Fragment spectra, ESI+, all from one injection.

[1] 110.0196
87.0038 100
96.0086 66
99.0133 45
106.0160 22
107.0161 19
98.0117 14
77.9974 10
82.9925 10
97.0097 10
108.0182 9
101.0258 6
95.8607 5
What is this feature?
Likely magnesium adduct ion: MgC2H7O2Na+. Retention time: 7.9 min.

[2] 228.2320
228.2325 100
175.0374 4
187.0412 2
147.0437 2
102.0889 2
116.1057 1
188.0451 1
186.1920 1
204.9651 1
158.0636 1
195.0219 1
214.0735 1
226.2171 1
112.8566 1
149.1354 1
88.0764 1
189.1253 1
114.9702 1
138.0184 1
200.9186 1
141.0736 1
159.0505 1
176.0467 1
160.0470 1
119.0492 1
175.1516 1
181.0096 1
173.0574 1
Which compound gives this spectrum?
Best ion formula, uncertain: C14H30NO+. This scan alone may not settle the call. Retention time: 7.9 min.

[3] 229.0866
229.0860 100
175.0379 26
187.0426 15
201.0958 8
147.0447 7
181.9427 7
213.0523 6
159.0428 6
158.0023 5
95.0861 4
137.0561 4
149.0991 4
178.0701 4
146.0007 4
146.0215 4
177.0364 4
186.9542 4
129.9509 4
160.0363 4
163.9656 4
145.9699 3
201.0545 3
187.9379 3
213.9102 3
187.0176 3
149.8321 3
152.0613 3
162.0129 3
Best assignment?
Composition C14H13O3+; not identified further. Retention time: 8.2 min.

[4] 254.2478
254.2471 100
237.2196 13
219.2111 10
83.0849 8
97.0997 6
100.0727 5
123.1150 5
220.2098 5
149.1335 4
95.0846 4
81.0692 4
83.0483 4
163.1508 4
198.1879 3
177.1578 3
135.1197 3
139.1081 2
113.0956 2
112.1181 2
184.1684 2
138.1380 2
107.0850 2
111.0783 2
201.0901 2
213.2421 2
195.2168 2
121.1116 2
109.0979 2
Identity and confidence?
A weak lead: FA 16:1 amide, C16H31NO, [M+H]+. Retention time: 8.3 min.

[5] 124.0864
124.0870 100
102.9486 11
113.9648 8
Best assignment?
Best ion formula, uncertain: C6H10N3+. This scan alone may not settle the call. Retention time: 8.4 min.

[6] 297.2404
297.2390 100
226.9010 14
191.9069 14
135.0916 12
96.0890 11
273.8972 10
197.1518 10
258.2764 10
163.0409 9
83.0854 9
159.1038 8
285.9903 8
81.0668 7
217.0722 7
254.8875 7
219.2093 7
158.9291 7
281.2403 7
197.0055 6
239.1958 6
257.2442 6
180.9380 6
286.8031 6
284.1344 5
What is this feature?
Best ion formula, uncertain: C18H33O3+. This scan alone may not settle the call. Retention time: 8.4 min.

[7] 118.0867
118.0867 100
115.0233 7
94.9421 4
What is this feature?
Best ion formula, uncertain: C5H12NO2+. Retention time: 8.5 min.

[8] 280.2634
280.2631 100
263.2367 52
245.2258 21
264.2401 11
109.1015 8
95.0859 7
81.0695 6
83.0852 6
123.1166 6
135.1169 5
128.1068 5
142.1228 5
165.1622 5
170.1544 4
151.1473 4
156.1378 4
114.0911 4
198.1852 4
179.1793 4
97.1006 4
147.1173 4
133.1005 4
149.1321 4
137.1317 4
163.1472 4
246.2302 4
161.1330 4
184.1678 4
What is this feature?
Best ion formula, uncertain: C18H34NO+. Retention time: 8.6 min.
Annotated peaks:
81.0695 C6H9+
83.0852 C6H11+
95.0859 C7H11+
97.1006 C7H13+
109.1015 C8H13+
114.0911 C6H12NO+
123.1166 C9H15+
128.1068 C7H14NO+
133.1005 C10H13+
135.1169 C10H15+
137.1317 C10H17+
142.1228 C8H16NO+
147.1173 C11H15+
149.1321 C11H17+
151.1473 C11H19+
156.1378 C9H18NO+
163.1472 C12H19+
165.1622 C12H21+
170.1544 C10H20NO+
179.1793 C13H23+
184.1678 C11H22NO+ loss of C7H12
198.1852 C12H24NO+ loss of C6H10
245.2258 C18H29+ loss of H2O + NH3
263.2367 C18H31O+ loss of NH3
280.2631 C18H34NO+ precursor

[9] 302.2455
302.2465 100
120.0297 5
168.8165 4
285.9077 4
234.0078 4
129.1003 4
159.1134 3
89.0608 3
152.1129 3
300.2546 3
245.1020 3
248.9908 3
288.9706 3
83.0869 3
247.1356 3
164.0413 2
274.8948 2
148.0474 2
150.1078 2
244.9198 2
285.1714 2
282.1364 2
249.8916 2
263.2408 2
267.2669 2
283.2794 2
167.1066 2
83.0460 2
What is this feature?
Composition C18H33NNaO+; not identified further. Another ion of the same compound would help confirm this. Retention time: 8.7 min.

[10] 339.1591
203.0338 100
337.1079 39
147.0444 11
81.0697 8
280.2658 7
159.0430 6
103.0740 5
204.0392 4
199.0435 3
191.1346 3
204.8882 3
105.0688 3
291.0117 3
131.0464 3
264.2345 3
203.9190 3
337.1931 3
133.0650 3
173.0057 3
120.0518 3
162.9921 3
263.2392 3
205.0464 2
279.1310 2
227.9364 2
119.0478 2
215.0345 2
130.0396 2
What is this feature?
[M+H]+ of C21H22O4; a weak lead is Bergamottin, CC(C)=CCCC(C)=CCOc1c2ccoc2cc2oc(=O)ccc12 or something close to it. Class: Coumarins and derivatives. Retention time: 8.7 min.
Possible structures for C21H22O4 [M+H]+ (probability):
Bergamottin, CC(C)=CCCC(C)=CCOc1c2ccoc2cc2oc(=O)ccc12: 0.19
C=CC(C)(CCC=C(C)C)Oc1c2ccoc2cc2oc(=O)ccc12: 0.14
CC(C)=CCCC(C)=CCOc1cc(=O)oc2cc3occc3cc12: 0.13
4-(2,7-dimethylocta-2,6-dienoxy)furo[3,2-g]chromen-7-one, CC(C)=CCCC=C(C)COc1c2ccoc2cc2oc(=O)ccc12: 0.05
other: 0.49
Annotated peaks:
81.0697 C6H9+
103.0740 C5H11O2+
147.0444 C9H7O2+
159.0430 C10H7O2+
203.0338 C11H7O4+

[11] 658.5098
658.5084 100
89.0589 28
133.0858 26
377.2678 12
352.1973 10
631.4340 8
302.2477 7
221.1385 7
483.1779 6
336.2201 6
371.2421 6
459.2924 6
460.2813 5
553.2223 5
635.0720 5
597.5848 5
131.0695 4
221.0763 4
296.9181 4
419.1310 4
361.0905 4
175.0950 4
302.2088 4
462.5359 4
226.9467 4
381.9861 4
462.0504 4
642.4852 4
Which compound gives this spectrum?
Best ion formula, uncertain: C33H72NO11+. Retention time: 8.7 min.

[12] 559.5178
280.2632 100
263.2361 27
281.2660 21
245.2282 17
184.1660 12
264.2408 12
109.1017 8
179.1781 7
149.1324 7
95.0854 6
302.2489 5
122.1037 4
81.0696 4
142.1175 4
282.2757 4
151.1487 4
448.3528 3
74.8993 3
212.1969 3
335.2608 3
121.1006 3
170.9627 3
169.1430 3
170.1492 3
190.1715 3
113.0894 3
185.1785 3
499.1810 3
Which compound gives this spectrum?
A weak lead: FA 18:2 amide, C18H33NO, [2M+H]+. Another ion of the same compound would help confirm this. Retention time: 8.8 min.
Annotated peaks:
95.0854 C7H11+
109.1017 C8H13+
149.1324 C11H17+
179.1781 C13H23+
263.2361 C18H31O+
280.2632 C18H34NO+
302.2489 C20H32NO+

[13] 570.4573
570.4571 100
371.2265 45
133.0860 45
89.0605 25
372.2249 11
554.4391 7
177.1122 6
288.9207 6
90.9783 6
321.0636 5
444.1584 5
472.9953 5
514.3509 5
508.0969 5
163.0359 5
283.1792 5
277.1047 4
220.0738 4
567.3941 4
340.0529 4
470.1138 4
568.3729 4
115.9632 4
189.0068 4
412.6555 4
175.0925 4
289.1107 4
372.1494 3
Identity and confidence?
Best ion formula, uncertain: C29H64NO9+. The call may need more than this one scan. Retention time: 8.8 min.
Annotated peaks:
89.0605 C4H9O2+
133.0860 C6H13O3+
177.1122 C8H17O4+
371.2265 C16H35O9+
372.2249 C15H34NO9+
570.4571 C29H64NO9+ precursor

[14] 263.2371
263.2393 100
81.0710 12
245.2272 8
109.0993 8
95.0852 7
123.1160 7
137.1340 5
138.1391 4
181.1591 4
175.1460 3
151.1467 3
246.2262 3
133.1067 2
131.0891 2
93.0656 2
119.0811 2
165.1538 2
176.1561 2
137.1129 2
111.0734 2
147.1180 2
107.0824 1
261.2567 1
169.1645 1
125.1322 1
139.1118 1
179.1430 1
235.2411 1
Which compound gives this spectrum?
Neutral losses: H2O to 245.2272. By mass alone: 125.1322 C9H17+, 95.0852 C7H11+, 81.0710 C6H9+. Retention time: 8.8 min.

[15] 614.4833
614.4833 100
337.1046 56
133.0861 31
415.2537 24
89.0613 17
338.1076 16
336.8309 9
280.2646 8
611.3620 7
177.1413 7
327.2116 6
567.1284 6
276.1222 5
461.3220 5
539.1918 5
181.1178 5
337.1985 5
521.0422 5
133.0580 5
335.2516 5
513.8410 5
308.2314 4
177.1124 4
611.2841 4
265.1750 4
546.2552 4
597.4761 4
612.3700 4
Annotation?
Best ion formula, uncertain: C31H68NO10+. Retention time: 8.8 min.

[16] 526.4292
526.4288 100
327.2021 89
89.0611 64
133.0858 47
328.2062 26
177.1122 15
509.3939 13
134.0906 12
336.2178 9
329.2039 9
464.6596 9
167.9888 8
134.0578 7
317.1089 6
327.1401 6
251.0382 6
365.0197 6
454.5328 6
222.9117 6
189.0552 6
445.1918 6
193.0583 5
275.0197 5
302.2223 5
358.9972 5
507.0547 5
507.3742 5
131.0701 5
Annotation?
Best ion formula, uncertain: C27H60NO8+. The call may need more than this one scan. Retention time: 8.8 min.
Possible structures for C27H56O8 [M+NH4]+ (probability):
CCCCCCCCCCCCCOCCOCCOCCOCCOCCOCCOCCO: 0.10
CC(C)CCCCCCCCCCOCCOCCOCCOCCOCCOCCOCCO: 0.07
other: 0.83
Annotated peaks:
131.0701 C6H11O3+
327.2021 C14H31O8+
526.4288 C27H60NO8+ precursor

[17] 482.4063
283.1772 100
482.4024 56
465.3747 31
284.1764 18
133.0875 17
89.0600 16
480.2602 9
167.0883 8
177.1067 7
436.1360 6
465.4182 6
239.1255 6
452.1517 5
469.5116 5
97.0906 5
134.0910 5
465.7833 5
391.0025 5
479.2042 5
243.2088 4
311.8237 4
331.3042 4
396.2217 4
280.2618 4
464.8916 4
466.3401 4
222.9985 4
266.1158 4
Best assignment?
Composition C25H56NO7+; not identified further. This scan alone may not settle the call. Retention time: 8.8 min.

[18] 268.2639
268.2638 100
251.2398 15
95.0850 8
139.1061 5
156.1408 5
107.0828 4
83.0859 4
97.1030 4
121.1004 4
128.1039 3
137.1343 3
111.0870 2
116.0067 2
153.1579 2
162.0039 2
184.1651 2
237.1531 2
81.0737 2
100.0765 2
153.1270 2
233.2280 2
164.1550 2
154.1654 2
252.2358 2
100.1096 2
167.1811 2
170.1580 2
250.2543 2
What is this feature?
Best ion formula, uncertain: C17H34NO+. Retention time: 8.8 min.

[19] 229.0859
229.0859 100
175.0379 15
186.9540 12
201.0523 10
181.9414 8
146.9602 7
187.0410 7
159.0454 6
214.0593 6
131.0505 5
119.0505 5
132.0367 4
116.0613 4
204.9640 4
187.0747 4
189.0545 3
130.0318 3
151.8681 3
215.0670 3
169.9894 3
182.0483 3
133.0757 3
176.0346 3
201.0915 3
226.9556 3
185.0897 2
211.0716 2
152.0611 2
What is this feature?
Composition C14H13O3+; not identified further. Retention time: 8.9 min.

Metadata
Organism: Citrus sinensis
Mass spectrometer: maXis 4G
Study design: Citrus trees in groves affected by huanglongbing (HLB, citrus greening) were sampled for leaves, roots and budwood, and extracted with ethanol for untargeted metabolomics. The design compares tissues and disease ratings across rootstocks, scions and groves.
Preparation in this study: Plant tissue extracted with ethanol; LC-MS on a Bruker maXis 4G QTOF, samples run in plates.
Health: Unclassified
Hlb disease rating: 1
Genotype: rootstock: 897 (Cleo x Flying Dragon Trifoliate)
Strain: Ruby Red
Material: Leaf
Title: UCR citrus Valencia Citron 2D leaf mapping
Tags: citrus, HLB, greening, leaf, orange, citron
